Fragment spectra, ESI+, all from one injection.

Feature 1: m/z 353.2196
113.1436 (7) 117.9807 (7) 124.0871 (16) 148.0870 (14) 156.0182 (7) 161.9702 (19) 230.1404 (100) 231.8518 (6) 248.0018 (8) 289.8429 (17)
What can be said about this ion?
Small ions: 148.0870 C8H10N3+, 124.0871 C6H10N3+. No confident formula. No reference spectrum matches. tR 359 s.

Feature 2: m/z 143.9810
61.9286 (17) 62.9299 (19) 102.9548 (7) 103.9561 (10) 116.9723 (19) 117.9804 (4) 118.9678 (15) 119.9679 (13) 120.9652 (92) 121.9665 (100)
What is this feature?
Likely inorganic or metal-containing ion. tR 359 s.

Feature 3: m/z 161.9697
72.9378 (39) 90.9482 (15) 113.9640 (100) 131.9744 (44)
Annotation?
Likely inorganic or metal-containing ion. tR 359 s.

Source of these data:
Acquired on: Q Exactive
Sample metadata: method: C18 RP UHPLC, Q Exactive, positive mode; run type: blank
Dataset: Lab Serum Samples 11122019
Accession: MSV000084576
